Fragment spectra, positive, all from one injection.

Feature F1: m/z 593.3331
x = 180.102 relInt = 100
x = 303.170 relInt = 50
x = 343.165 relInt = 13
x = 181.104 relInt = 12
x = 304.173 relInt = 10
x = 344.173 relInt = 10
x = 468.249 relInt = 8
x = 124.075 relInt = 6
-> [M+H]+ of C33H44N4O6; best candidate, uncertain: Urobilinogen, CCC1=C(C)C(Cc2[nH]c(Cc3[nH]c(CC4NC(=O)C(C)=C4CC)c(C)c3CCC(=O)O)c(CCC(=O)O)c2C)NC1=O. Likely class: Tetrapyrroles and derivatives. Eluted at 324 s.
Peak formulas, by exact mass: 124.075 = C7H10NO+ | 180.102 = C10H14NO2+ | 303.170 = C17H23N2O3+ | 344.173 = C22H22N3O+
Possible structures for C33H44N4O6 [M+H]+ (probability): Urobilinogen, CCC1=C(C)C(Cc2[nH]c(Cc3[nH]c(CC4NC(=O)C(C)=C4CC)c(C)c3CCC(=O)O)c(CCC(=O)O)c2C)NC1=O: 0.65 | CCC1=C(C)C(Cc2[nH]c(Cc3[nH]c(CC4NC(=O)C(CC)=C4C)c(C)c3CCC(=O)O)c(CCC(=O)O)c2C)NC1=O: 0.06 | other: 0.29

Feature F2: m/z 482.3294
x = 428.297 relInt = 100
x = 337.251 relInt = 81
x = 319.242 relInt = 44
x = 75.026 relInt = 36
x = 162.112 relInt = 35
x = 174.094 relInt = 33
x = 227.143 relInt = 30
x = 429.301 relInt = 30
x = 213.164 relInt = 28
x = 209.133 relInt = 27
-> [M+H]+ of C27H47NO4S; best candidate, uncertain: CSCCNC(=O)CCC(C)C1CCC2C3C(O)CC4CC(O)CCC4(C)C3CC(O)C12C. Likely class: Steroids and steroid derivatives. Eluted at 332 s.
Peak formulas, by exact mass: 75.026 = C3H7S+ | 162.112 = C7H16NO3+ | 174.094 = C8H16NOS+ | 209.133 = C16H17+ | 428.297 = C27H42NOS+ (3 H2O lost)
Possible structures for C27H47NO4S [M+H]+ (probability): CSCCNC(=O)CCC(C)C1CCC2C3C(O)CC4CC(O)CCC4(C)C3CC(O)C12C: 0.52 | CSCCNC(=O)CCC(C)C1CCC2C3C(O)C(O)C4CC(O)CCC4(C)C3CCC12C: 0.09 | other: 0.39

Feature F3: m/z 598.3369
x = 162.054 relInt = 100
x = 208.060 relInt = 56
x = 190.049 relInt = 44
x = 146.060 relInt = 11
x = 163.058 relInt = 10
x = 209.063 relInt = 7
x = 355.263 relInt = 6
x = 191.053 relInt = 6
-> Formula candidates: C34H48NO8+ (98% of fragment height); C27H53NO11P+ (98% of fragment height). Eluted at 333 s.

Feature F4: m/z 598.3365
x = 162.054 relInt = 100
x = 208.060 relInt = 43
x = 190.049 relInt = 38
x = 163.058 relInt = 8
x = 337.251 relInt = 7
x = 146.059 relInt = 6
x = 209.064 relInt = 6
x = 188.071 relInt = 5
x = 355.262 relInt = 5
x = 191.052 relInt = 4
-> Formula candidates: C27H53NO11P+ (98% of fragment height); C34H48NO8+ (94% of fragment height). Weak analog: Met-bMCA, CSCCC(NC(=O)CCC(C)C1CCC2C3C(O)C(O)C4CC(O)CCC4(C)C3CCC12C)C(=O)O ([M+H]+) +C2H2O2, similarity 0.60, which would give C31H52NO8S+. Eluted at 335 s.

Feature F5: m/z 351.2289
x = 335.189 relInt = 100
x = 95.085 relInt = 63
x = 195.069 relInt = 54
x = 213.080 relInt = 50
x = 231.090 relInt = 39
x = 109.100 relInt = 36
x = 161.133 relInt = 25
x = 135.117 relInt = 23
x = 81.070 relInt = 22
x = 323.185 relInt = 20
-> Best ion formula, uncertain: C24H31O2+. May be an in-source fragment. Eluted at 341 s.

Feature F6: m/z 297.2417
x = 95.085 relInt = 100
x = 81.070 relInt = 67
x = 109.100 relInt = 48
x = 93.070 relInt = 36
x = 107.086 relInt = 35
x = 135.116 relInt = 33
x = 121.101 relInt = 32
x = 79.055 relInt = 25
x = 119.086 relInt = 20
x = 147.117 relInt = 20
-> A weak lead: FA 18:2;O, C18H32O3, [M+H]+. Eluted at 342 s.
Peak formulas, by exact mass: 79.055 = C6H7+ | 81.070 = C6H9+ | 93.070 = C7H9+ | 95.085 = C7H11+ | 107.086 = C8H11+ | 109.100 = C8H13+ | 119.086 = C9H11+ | 121.101 = C9H13+ | 135.116 = C10H15+ | 147.117 = C11H15+

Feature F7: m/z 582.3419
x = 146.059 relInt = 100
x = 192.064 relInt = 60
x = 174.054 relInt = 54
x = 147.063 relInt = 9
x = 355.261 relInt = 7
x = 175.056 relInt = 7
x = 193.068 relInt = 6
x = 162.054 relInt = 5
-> Formula candidates: C34H48NO7+ (93% of fragment height). Eluted at 349 s.

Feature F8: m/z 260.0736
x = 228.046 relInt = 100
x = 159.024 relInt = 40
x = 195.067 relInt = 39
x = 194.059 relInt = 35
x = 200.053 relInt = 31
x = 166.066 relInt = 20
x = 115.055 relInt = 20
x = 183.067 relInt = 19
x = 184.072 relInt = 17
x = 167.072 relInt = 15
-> Best ion formula, uncertain: C14H14NO2S+. Eluted at 352 s.
Peak formulas, by exact mass: 115.055 = C9H7+ | 166.066 = C12H8N+ (C2H6O2S lost) | 194.059 = C13H8NO+ (CH6OS lost) | 200.053 = C12H10NS+ (C2H4O2 lost) | 228.046 = C13H10NOS+ (CH4O lost)

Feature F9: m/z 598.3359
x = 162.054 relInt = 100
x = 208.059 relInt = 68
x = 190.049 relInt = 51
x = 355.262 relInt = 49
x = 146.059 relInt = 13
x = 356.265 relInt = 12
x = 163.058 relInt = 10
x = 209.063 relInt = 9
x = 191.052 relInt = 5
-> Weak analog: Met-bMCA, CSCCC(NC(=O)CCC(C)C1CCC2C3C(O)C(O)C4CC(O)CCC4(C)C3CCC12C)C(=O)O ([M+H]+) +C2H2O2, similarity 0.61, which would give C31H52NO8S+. Eluted at 353 s.

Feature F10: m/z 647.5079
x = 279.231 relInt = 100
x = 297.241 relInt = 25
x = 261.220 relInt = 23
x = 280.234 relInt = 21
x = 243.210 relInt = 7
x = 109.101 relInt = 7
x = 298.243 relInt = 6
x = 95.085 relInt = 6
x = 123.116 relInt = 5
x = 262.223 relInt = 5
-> Best ion formula, uncertain: C36H71O9+. Eluted at 368 s.
Peak formulas, by exact mass: 95.085 = C7H11+ | 109.101 = C8H13+ | 123.116 = C9H15+ | 243.210 = C18H27+ | 261.220 = C18H29O+ | 279.231 = C18H31O2+ | 297.241 = C18H33O3+

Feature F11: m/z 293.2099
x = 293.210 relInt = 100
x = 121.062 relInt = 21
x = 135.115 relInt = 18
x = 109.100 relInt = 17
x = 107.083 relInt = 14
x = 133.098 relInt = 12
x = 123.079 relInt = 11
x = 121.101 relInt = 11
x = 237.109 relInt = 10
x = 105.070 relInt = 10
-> The ion is C18H29O3+. Eluted at 371 s.
Peak formulas, by exact mass: 105.070 = C8H9+ | 109.100 = C8H13+ | 121.101 = C9H13+ | 123.079 = C8H11O+ | 135.115 = C10H15+ | 293.210 = precursor

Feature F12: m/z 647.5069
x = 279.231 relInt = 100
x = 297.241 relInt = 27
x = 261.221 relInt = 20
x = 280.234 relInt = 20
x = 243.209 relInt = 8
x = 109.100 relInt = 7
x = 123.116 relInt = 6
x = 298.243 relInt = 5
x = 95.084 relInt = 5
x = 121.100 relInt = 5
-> Best ion formula, uncertain: C36H71O9+. This scan alone may not settle the call. Eluted at 374 s.
Peak formulas, by exact mass: 95.084 = C7H11+ | 109.100 = C8H13+ | 121.100 = C9H13+ | 123.116 = C9H15+ | 243.209 = C18H27+ | 261.221 = C18H29O+ | 279.231 = C18H31O2+ | 297.241 = C18H33O3+
Possible structures for C36H70O9 [M+H]+ (probability): O=C(O)CCCCCCCC(O)C(O)CCCCCCCCOC(=O)CCCCCCCC(O)C(O)CCCCCCCCO: 0.10 | other: 0.90

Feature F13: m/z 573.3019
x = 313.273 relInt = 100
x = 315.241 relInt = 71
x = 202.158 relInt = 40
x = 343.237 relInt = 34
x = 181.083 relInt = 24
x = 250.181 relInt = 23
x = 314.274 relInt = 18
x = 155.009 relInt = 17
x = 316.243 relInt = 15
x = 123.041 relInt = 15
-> Likely the lipid LPI 16:0 (C25H49O12P, [M+H]+). This scan alone may not settle the call. Eluted at 383 s.
Peak formulas, by exact mass: 155.009 = C3H8O5P+ | 313.273 = C19H37O3+ | 343.237 = C19H36O3P+

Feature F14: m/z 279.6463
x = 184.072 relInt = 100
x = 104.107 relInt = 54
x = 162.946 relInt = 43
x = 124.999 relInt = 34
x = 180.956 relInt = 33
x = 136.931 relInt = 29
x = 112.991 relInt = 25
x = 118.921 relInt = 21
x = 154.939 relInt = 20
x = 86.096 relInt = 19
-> No confident match or formula. Eluted at 384 s.

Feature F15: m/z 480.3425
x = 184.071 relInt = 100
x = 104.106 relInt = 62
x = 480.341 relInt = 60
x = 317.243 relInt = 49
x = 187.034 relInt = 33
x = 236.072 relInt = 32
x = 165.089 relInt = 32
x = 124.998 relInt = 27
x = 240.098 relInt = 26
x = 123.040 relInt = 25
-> Ion C24H51NO6P+, likely [M+H]+ of C24H50NO6P; structure open. Likely class: Glycerophospholipids. Eluted at 412 s.
Peak formulas, by exact mass: 104.106 = C5H14NO+ | 124.998 = C2H6O4P+ | 165.089 = C10H13O2+ | 184.071 = C5H15NO4P+ | 187.034 = C4H12O6P+ | 240.098 = C8H19NO5P+ | 317.243 = C21H33O2+ | 480.341 = precursor

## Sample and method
Organism or sample type: Mus musculus
MS platform: maXis
Preparation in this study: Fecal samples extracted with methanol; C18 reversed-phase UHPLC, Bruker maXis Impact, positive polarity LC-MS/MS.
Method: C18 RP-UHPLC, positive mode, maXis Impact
Extract: methanol
Material: feces
Study: SEED Mouse Fecal
Keywords: mouse, fecal, SEED
Accession: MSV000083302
